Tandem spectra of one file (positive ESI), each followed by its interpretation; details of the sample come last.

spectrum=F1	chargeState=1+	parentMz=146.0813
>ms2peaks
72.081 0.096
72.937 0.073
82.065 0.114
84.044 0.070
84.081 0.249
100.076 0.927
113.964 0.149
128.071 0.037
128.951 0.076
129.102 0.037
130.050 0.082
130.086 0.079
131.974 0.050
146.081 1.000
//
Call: C6H12NO3+; most likely C6H11NO3 as [M+H]+. No structure assigned. (p = 0.90). Retention 0.7 min.
Ranked candidates for C6H11NO3 [M+H]+: CN1CC(O)CC1C(=O)O: 0.28; O=C(O)C1CCC(O)CN1: 0.09; something else: 0.63
Peaks: 72.081 C4H10N+; 82.065 C5H8N+; 84.044 C4H6NO+; 84.081 C5H10N+; 100.076 C5H10NO+; 128.071 C6H10NO2+; 130.050 C5H8NO3+; 146.081 precursor

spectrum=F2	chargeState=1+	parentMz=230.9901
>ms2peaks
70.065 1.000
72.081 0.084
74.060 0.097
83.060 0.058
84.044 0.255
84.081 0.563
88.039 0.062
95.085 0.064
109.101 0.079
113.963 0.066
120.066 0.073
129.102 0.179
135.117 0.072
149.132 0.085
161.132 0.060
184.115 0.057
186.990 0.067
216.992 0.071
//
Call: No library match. Formula: undetermined. Retention 0.8 min.

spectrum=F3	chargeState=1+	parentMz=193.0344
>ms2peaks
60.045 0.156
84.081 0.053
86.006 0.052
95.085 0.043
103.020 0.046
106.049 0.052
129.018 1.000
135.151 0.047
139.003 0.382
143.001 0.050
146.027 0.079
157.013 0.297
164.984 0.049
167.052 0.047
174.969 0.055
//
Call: [M+H]+ of C6H8O7; best candidate, uncertain: Citric acid, O=C(O)CC(O)(CC(=O)O)C(=O)O. The call may need more than this one scan. (p = 0.62). Retention 0.8 min.
Ranked candidates for C6H8O7 [M+H]+: Citric acid, O=C(O)CC(O)(CC(=O)O)C(=O)O: 0.62; something else: 0.38
Peaks: 129.018 C5H5O4+; 157.013 C6H5O5+

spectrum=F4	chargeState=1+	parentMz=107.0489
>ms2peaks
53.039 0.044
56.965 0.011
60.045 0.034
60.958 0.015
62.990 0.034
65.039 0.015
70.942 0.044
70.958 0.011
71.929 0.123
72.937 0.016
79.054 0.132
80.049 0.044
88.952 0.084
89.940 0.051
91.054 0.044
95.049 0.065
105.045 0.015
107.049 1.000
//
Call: Tentative composition C7H7O+. Possibly formed in the source. Retention 1.0 min.

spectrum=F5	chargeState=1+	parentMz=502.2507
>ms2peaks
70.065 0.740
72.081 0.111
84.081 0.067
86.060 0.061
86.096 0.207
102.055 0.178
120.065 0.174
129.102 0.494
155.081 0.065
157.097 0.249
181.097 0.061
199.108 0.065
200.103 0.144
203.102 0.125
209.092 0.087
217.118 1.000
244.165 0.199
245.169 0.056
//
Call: Tentative composition C21H36N5O9+. This scan alone may not settle the call. (p = 0.78). Retention 2.3 min.
Peaks: 70.065 C4H8N+; 72.081 C4H10N+; 84.081 C5H10N+; 86.060 C4H8NO+; 86.096 C5H12N+; 102.055 C4H8NO2+; 120.065 C4H10NO3+; 129.102 C6H13N2O+; 155.081 C7H11N2O2+; 157.097 C7H13N2O2+; 181.097 C9H13N2O2+; 199.108 C9H15N2O3+; 200.103 C8H14N3O3+; 203.102 C8H15N2O4+; 209.092 C10H13N2O3+; 217.118 C9H17N2O4+; 244.165 C11H22N3O3+

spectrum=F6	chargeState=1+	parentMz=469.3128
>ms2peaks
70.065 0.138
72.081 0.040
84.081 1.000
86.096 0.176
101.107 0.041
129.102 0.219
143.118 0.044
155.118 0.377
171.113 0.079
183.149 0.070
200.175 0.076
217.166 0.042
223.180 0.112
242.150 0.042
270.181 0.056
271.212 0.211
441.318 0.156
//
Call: C22H41N6O5+; most likely C22H40N6O5 as [M+H]+. No structure assigned. (p = 0.89). Retention 3.0 min.
Peaks: 70.065 C4H8N+; 72.081 C4H10N+; 84.081 C5H10N+; 86.096 C5H12N+; 101.107 C5H13N2+; 129.102 C6H13N2O+; 143.118 C7H15N2O+; 155.118 C8H15N2O+; 171.113 C8H15N2O2+; 183.149 C10H19N2O+; 200.175 C10H22N3O+; 217.166 C9H21N4O2+; 223.180 C13H23N2O+; 242.150 C11H20N3O3+; 270.181 C13H24N3O3+; 271.212 C13H27N4O2+; 441.318 C21H41N6O4+

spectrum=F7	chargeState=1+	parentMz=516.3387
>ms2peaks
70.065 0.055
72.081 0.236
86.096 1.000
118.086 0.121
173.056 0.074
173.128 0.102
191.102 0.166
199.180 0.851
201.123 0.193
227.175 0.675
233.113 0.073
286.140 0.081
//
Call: Tentative composition C24H46N5O7+. (p = 0.54). Retention 3.2 min.
Peaks: 70.065 C4H8N+; 72.081 C4H10N+; 86.096 C5H12N+; 118.086 C5H12NO2+; 173.056 C6H9N2O4+; 173.128 C8H17N2O2+; 191.102 C7H15N2O4+; 199.180 C11H23N2O+; 201.123 C9H17N2O3+; 227.175 C12H23N2O2+; 233.113 C9H17N2O5+; 286.140 C12H20N3O5+

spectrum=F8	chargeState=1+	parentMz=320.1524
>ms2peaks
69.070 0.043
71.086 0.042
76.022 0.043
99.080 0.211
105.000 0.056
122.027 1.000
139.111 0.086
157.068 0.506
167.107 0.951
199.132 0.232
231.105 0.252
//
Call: C14H26NO5S+; most likely C14H25NO5S as [M+H]+. No structure assigned. Likely class: Carboxylic acids and derivatives. (p = 0.87). Retention 4.0 min.
Ranked candidates for C14H25NO5S [M+H]+: CCCCCC1OC(O)CC1SCC(NC(C)=O)C(=O)O: 0.09; CCCCCC(O)C(CC=O)SCC(NC(C)=O)C(=O)O: 0.04; something else: 0.87
Peaks: 69.070 C5H9+; 71.086 C5H11+; 76.022 C2H6NS+; 99.080 C6H11O+; 105.000 C3H5O2S+; 122.027 C3H8NO2S+; 139.111 C9H15O+; 157.068 C8H13OS+; 167.107 C10H15O2+; 199.132 C11H19O3+; 231.105 C11H19O3S+

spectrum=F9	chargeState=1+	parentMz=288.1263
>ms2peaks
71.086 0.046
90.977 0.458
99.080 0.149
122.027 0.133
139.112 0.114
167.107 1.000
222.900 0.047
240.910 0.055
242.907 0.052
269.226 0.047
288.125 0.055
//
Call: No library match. Formula: undetermined. Small ions: 167.107 C10H15O2+, 99.080 C6H11O+. Retention 4.7 min.

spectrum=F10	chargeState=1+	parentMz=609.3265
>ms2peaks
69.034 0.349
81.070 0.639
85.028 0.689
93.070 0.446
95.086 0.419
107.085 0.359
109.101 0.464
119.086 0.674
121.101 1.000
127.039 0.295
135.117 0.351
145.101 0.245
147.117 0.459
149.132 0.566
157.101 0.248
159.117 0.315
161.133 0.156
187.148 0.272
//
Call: C32H49O11+; most likely C32H48O11 as [M+H]+. No structure assigned. (p = 0.76). Retention 5.4 min.
Peaks: 69.034 C4H5O+; 81.070 C6H9+; 85.028 C4H5O2+; 93.070 C7H9+; 95.086 C7H11+; 107.085 C8H11+; 109.101 C8H13+; 119.086 C9H11+; 121.101 C9H13+; 127.039 C6H7O3+; 135.117 C10H15+; 145.101 C11H13+; 147.117 C11H15+; 149.132 C11H17+; 157.101 C12H13+; 159.117 C12H15+; 161.133 C12H17+; 187.148 C14H19+

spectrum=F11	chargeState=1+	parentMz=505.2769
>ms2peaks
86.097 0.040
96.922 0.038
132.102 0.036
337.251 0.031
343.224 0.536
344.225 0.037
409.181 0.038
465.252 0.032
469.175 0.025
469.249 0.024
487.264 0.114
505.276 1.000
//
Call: Tentative composition C26H42NaO8+. (p = 0.82). Retention 5.9 min.
Peaks: 343.224 C20H32NaO3+; 505.276 precursor

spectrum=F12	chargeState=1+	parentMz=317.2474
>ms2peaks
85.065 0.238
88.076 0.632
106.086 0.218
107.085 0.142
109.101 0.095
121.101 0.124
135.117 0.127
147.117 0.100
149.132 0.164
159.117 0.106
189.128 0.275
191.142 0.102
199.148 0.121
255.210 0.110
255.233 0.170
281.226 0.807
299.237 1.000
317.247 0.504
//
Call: [M+H]+ of C21H32O2; a weak lead is pregnenolone, CC(=O)C1CCC2C3CC=C4CC(O)CCC4(C)C3CCC12C or something close to it. (p = 0.63). Retention 6.1 min.
Ranked candidates for C21H32O2 [M+H]+: pregnenolone, CC(=O)C1CCC2C3CC=C4CC(O)CCC4(C)C3CCC12C: 0.25; CC(=O)C1CCC2C3CC=C4CCCC(O)C4(C)C3CCC12C: 0.05; something else: 0.70
Peaks: 85.065 C5H9O+; 107.085 C8H11+; 109.101 C8H13+; 121.101 C9H13+; 135.117 C10H15+; 147.117 C11H15+; 149.132 C11H17+; 159.117 C12H15+; 189.128 C13H17O+; 191.142 C13H19O+; 199.148 C15H19+; 255.210 C19H27+; 281.226 C21H29+; 299.237 C21H31O+; 317.247 precursor

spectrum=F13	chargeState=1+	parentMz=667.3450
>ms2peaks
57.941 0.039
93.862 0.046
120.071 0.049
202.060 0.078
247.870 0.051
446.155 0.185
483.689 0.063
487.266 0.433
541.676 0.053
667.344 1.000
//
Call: Tentative composition C36H52NaO10+. (p = 0.66). Retention 6.1 min.
Peaks: 202.060 C10H11NaO3+•; 446.155 C21H27NaO9+•; 487.266 C26H40NaO7+; 667.344 precursor

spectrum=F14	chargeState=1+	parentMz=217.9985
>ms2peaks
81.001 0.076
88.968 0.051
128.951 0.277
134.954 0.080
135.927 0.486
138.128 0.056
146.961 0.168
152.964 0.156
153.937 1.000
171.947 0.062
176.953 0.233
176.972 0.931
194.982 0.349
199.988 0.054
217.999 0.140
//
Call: Reads as inorganic or metal-containing ion. (p = 0.80). Retention 6.3 min.

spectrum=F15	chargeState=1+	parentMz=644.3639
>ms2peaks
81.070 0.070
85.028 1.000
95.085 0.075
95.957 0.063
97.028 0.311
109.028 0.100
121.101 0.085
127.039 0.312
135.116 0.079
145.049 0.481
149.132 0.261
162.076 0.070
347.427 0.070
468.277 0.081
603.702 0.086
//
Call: C32H54NO12+; most likely C32H50O12 as [M+NH4]+. No structure assigned. (p = 0.70). Retention 6.3 min.
Peaks: 81.070 C6H9+; 85.028 C4H5O2+; 95.085 C7H11+; 97.028 C5H5O2+; 109.028 C6H5O2+; 121.101 C9H13+; 127.039 C6H7O3+; 135.116 C10H15+; 145.049 C6H9O4+; 149.132 C11H17+; 162.076 C6H12NO4+

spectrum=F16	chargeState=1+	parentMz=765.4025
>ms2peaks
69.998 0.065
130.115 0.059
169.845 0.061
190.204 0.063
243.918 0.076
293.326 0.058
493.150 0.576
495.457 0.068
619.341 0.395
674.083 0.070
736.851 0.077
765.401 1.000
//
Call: The ion is C38H62NaO14+. Another ion of the same compound would help confirm this. Retention 6.4 min.

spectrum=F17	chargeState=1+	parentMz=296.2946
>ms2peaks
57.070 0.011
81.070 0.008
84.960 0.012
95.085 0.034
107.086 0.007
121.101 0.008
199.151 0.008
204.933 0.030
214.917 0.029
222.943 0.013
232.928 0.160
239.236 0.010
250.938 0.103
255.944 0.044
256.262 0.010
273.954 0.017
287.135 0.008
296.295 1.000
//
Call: Tentative composition C19H38NO+. The call may need more than this one scan. Retention 6.8 min.

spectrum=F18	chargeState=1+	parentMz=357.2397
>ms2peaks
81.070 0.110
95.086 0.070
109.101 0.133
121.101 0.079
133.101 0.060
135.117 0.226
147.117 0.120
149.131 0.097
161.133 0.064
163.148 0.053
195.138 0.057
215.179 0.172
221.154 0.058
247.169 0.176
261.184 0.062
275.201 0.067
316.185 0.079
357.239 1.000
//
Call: [M+K]+ of C18H38O4; a weak lead is Triethylene Glycol Monododecyl Ether, CCCCCCCCCCCCOCCOCCOCCO or something close to it. Another ion of the same compound would help confirm this. (p = 0.55). Retention 8.1 min.
Peaks: 81.070 C6H9+; 95.086 C7H11+; 109.101 C8H13+; 121.101 C9H13+; 133.101 C10H13+; 135.117 C10H15+; 147.117 C11H15+; 149.131 C11H17+; 161.133 C12H17+; 163.148 C12H19+; 357.239 precursor

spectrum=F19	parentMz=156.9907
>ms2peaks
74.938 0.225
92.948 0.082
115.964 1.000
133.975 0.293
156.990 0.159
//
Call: Reads as inorganic or metal-containing ion. (p = 0.80). Retention 8.3 min.

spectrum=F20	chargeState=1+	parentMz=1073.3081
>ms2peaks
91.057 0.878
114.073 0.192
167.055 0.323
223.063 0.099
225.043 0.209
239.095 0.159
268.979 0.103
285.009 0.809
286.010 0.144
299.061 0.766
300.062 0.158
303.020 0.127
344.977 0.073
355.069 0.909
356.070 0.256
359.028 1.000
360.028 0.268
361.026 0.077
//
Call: Reads as siloxane background ion. (p = 0.95). Retention 8.9 min.

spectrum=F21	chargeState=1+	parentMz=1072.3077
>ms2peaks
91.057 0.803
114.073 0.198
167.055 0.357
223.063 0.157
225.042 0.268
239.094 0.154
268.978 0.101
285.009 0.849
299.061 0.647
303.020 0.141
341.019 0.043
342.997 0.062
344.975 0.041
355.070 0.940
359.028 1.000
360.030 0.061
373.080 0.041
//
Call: Reads as siloxane background ion. (p = 0.95). Retention 9.1 min.

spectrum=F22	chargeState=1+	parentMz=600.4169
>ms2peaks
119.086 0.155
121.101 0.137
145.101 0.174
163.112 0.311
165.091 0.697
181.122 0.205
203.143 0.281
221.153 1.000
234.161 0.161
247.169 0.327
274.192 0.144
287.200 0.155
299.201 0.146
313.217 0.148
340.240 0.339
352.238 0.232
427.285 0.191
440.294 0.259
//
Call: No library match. Formula: undetermined. Small ions: 165.091 C10H13O2+, 163.112 C11H15O+, 145.101 C11H13+, 121.101 C9H13+, 119.086 C9H11+. Retention 9.2 min.

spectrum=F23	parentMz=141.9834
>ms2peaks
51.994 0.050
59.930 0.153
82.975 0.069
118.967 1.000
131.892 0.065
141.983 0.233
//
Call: Reads as inorganic or metal-containing ion. (p = 0.65). Retention 9.3 min.

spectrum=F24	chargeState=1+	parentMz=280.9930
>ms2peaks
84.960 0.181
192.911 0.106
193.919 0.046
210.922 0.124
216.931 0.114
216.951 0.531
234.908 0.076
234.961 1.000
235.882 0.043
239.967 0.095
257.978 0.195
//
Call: Reads as inorganic or metal-containing ion. (p = 0.80). Retention 12.0 min.

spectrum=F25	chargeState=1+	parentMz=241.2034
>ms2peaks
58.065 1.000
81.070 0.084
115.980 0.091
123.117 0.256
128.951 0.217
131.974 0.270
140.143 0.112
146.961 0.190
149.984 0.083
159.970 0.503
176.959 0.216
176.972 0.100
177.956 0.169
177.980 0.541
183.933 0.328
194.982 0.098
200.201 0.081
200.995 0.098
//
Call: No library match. Formula: undetermined. Small ions: 140.143 C9H18N+, 58.065 C3H8N+. Retention 12.8 min.

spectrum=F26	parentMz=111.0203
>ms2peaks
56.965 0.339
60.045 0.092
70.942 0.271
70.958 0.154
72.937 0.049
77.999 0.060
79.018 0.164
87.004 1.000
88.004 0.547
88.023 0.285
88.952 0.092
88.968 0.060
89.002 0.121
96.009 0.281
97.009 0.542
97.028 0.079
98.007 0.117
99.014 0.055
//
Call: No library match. Formula: undetermined. Retention 13.7 min.

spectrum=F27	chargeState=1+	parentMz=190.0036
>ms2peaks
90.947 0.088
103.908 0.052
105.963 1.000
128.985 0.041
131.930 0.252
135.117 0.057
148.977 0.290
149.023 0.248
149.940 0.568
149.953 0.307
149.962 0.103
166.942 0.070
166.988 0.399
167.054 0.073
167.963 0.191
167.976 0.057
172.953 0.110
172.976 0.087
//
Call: Reads as inorganic or metal-containing ion. (p = 0.65). Retention 14.0 min.

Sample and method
Organism listed for the study: Mammalia
Instrument: Q Exactive
Extract: 50% methanol
Material: in vitro digested food
Method: LC-MS/MS, Q Exactive, DDA
Study: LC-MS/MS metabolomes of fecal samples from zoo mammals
